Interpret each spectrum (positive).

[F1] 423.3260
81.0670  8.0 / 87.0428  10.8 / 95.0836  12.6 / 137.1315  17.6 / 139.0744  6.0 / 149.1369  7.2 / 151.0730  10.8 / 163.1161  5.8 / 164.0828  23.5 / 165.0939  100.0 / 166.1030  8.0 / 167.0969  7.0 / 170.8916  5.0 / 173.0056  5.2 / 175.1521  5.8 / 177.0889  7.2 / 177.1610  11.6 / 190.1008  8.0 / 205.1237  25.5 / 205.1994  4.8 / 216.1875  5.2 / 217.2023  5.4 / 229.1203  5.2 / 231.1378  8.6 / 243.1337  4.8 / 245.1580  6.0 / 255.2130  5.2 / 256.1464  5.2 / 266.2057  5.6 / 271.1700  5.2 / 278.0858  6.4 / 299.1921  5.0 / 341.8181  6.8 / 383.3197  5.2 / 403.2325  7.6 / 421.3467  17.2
Ion formula probably C29H43O2+. Some main peaks are unassigned, so the spectrum may be mixed. It comes off at 8.7 min.

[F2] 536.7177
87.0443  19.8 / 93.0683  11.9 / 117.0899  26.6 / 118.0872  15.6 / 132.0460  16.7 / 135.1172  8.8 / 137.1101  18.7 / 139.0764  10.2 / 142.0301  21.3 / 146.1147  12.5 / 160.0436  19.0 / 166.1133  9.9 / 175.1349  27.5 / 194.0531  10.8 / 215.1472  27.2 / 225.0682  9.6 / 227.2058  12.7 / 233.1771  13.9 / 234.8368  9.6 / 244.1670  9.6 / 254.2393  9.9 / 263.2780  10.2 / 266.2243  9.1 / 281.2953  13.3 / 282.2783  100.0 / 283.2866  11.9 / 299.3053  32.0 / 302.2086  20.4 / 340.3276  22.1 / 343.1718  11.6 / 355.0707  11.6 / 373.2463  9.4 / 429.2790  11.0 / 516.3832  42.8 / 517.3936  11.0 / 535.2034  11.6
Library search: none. Formula: undetermined. Small ions: 139.0764 C8H11O2+, 135.1172 C10H15+, 118.0872 C5H12NO2+, 87.0443 C4H7O2+. It comes off at 8.6 min.

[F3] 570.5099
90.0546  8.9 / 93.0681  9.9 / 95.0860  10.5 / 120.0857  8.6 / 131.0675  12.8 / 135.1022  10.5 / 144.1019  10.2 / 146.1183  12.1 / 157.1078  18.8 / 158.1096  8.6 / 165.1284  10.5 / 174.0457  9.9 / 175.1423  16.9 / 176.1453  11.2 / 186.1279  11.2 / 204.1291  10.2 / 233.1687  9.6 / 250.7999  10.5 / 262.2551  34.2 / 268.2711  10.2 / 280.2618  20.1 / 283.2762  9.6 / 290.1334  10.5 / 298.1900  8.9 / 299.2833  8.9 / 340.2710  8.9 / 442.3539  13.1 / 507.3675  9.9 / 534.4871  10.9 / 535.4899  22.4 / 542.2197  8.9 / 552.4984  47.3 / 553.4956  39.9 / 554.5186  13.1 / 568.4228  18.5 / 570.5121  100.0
Ion formula probably C34H68NO5+. It comes off at 8.9 min.

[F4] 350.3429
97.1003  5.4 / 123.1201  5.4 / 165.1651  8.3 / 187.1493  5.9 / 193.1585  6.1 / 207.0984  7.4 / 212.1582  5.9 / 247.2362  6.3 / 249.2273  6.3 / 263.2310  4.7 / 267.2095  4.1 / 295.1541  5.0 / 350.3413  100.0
Ion formula probably C23H44NO+. A better scan would help confirm this. It comes off at 8.8 min.

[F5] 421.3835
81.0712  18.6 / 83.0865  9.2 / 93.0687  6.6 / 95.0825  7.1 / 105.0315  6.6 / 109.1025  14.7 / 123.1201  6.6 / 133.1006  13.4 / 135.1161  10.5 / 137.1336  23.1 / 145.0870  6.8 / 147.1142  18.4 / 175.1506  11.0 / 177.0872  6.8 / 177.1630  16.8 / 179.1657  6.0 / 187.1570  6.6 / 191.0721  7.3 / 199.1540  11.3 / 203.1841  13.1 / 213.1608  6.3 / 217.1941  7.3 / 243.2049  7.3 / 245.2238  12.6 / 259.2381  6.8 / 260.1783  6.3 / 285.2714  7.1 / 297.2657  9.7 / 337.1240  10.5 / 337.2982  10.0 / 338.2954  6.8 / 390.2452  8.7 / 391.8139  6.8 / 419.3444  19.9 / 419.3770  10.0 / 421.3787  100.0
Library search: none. Formula: undetermined. Small ions: 145.0870 C7H13O3+, 137.1336 C10H17+, 133.1006 C10H13+, 83.0865 C6H11+. It comes off at 8.9 min.

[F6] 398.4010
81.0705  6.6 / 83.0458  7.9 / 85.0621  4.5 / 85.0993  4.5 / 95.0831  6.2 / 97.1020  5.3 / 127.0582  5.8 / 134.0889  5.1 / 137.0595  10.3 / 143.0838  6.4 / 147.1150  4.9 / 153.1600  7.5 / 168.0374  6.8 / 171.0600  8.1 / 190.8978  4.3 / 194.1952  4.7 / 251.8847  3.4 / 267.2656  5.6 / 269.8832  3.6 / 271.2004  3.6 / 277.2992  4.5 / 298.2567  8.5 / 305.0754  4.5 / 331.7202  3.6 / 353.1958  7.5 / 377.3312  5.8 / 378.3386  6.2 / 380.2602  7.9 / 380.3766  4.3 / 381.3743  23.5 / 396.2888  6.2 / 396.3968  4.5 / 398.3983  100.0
Ion formula probably C25H52NO2+. A better scan would help confirm this. It comes off at 8.9 min.

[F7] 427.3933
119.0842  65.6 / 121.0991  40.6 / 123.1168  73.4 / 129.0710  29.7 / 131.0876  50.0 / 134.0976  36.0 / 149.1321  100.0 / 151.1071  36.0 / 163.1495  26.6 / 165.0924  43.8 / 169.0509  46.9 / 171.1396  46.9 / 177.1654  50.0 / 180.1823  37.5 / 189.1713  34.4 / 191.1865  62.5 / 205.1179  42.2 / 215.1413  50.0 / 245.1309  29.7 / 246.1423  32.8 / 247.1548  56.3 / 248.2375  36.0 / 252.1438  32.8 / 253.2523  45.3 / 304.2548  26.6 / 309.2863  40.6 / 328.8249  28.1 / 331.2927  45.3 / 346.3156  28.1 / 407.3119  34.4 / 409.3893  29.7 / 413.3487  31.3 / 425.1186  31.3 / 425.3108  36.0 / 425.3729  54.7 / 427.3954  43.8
The ion is C30H51O+. It comes off at 8.8 min.

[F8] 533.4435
102.1000  5.0 / 117.0909  38.1 [C6H13O2+] / 146.1064  6.1 / 157.0972  4.3 / 157.1221  7.3 [C9H17O2+] / 175.1316  22.1 / 204.1540  5.0 / 215.1416  8.0 / 231.2076  5.2 / 233.1758  6.7 [C12H25O4+] / 244.1699  5.4 / 282.2802  12.1 / 339.3266  100.0 [C22H43O2+] / 340.3303  25.4 / 341.3269  8.8 / 393.3622  4.8 / 397.3998  4.1 / 403.3490  5.0 / 470.3871  4.1 / 475.3024  7.8 / 477.2559  5.5 / 477.4061  4.1 / 513.4181  4.1 / 514.4439  4.3 / 516.3771  5.9 / 531.3428  12.8 / 531.4031  9.9 / 531.4520  6.3 / 533.4413  10.2 [C30H61O7+ (precursor)]
Ion C30H61O7+, likely [M+H]+ of C30H60O7; structure open. A better scan would help confirm this. It comes off at 8.7 min.
Possible structures for C30H60O7 [M+H]+ (probability): CCCCCCCCCCCCCCCCCCCC(=O)OCCOCCOCCOCCOCCO (in silico) 0.16; other 0.84

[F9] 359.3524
85.0995  9.1 / 89.0596  46.7 / 90.0680  9.1 / 107.0702  100.0 [C4H11O3+] / 108.0727  13.1 / 111.1157  8.1 / 121.1075  9.7 / 137.1340  8.1 / 141.1633  7.0 [C10H21+] / 149.1308  16.1 / 173.1280  7.0 / 178.1690  10.7 / 179.1784  6.7 / 181.1584  6.0 [C12H21O+] / 195.1369  11.7 / 196.1286  5.4 / 211.1472  8.7 / 219.1231  10.1 / 232.1669  10.1 / 253.2885  6.7 [C18H37+] / 259.0529  6.7 / 267.2632  6.4 / 268.2690  5.7 / 275.2017  16.4 / 311.3000  7.7 / 325.2176  7.7 / 334.1047  6.4 / 357.2513  6.7 / 357.2734  6.7 / 357.3195  31.9
Ion C22H47O3+, likely [M+H]+ of C22H46O3; structure open. A better scan would help confirm this. It comes off at 8.6 min.
Possible structures for C22H46O3 [M+H]+ (probability): 2-(2-octadecoxyethoxy)ethanol, CCCCCCCCCCCCCCCCCCOCCOCCO 0.46; 2-[2-(16-methylheptadecoxy)ethoxy]ethanol, CC(C)CCCCCCCCCCCCCCCOCCOCCO 0.03; 2-methoxy-3-octadecoxypropan-1-ol, CCCCCCCCCCCCCCCCCCOCC(CO)OC 0.03; other 0.48

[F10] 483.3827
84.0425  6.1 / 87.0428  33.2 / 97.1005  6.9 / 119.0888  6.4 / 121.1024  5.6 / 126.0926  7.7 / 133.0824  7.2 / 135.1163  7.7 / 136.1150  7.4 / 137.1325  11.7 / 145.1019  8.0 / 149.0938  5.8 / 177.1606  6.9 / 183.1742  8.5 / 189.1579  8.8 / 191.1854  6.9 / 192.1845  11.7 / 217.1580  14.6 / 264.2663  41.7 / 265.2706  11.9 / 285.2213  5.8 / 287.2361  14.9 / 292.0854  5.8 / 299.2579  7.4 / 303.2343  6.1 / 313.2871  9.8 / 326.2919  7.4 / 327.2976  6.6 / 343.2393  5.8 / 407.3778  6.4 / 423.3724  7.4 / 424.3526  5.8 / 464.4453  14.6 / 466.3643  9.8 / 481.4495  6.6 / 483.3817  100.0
Ion formula probably C32H51O3+. It comes off at 8.8 min.

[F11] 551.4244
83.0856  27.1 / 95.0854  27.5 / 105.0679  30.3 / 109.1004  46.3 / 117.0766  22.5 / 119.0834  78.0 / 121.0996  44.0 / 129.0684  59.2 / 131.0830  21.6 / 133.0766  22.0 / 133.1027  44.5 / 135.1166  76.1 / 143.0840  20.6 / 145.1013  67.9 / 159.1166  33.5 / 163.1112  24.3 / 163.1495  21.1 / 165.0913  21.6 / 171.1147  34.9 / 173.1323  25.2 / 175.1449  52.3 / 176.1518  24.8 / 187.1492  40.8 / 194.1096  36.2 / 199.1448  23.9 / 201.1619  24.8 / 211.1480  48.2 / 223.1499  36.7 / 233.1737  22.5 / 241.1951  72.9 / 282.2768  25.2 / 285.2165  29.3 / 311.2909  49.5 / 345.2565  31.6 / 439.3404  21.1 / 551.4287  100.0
Ion formula probably C40H55O+. It comes off at 8.5 min.

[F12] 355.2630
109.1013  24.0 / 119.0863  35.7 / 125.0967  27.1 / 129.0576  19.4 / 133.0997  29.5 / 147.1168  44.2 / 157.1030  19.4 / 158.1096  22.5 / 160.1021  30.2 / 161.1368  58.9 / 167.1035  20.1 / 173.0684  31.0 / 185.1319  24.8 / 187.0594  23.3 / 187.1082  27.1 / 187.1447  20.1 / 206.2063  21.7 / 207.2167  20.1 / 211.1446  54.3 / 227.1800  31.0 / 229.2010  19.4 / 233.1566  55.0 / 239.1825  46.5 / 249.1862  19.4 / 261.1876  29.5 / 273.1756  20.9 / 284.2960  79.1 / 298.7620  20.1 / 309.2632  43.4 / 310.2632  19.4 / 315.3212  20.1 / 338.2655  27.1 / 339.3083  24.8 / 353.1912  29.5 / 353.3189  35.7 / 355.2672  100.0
Ion formula probably C24H35O2+. It comes off at 8.7 min.

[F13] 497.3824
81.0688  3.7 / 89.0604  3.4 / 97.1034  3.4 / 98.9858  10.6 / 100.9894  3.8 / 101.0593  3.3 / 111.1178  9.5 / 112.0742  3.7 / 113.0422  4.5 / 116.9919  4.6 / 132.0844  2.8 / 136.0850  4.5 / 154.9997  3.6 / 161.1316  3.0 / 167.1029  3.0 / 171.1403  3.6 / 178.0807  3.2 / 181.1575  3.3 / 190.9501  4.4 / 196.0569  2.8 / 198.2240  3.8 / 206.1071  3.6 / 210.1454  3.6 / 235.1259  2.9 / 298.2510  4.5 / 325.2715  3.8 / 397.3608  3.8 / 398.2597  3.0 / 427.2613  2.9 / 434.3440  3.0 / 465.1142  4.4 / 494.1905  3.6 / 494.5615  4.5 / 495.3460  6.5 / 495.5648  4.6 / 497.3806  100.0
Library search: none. Formula: undetermined. Small ions: 111.1178 C8H15+, 89.0604 C4H9O2+. Commonly read as 89.0604 (polyethylene glycol unit), though other structures fit. It comes off at 8.6 min.

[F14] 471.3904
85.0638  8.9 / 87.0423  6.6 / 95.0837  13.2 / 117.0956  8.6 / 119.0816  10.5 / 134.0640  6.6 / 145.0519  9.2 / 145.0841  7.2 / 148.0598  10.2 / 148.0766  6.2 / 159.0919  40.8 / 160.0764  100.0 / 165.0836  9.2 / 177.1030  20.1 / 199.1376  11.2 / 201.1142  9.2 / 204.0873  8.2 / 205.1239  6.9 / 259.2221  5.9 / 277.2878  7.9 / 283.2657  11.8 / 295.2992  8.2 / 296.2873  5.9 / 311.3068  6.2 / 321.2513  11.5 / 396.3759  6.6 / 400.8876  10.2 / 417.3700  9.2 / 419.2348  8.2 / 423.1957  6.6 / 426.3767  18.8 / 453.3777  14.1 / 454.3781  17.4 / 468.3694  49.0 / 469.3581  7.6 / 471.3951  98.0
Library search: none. Ranked ion formulas (unconfirmed): C25H51N4O4+ 0.20. Small ions: 159.0919 C10H11N2+, 119.0816 C4H11N2O2+. Commonly read as 159.0919 (tryptophan immonium), though other structures fit. It comes off at 8.7 min.

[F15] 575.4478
86.0601  6.0 / 87.0430  7.5 / 89.0608  5.1 / 117.0917  29.5 [C6H13O2+] / 131.0992  7.1 / 138.8677  4.6 / 144.1007  7.3 / 147.1180  4.4 [C11H15+] / 161.1421  6.1 / 171.1376  49.9 [C10H19O2+] / 172.1404  12.9 / 174.1436  6.9 / 199.1693  36.8 [C12H23O2+] / 205.1967  4.7 / 206.1362  5.3 / 207.0631  4.6 / 227.1991  27.4 / 231.1961  4.3 [C13H27O3+] / 255.2328  100.0 [C16H31O2+] / 256.0891  4.6 / 256.2340  11.5 / 271.2054  4.4 [C19H27O+] / 321.2532  5.0 / 352.2443  14.3 / 354.2433  4.6 / 387.3293  5.5 / 403.3625  6.9 / 475.2931  6.1 / 477.3903  6.0 / 517.3119  5.5 / 557.4478  5.4 / 559.4717  17.7 / 572.0397  8.0 / 572.4420  8.2 / 573.3591  13.9 / 573.4385  5.1
Ion formula probably C32H63O8+. A better scan would help confirm this. It comes off at 8.7 min.

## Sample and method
Source: Homo sapiens
Instrument: maXis impact HD
Method: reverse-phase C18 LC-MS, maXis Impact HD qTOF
Material: stool (fecal swab)
Extract: 90% ethanol-water
Study: American Gut Phase 1 - Metabolomics
MassIVE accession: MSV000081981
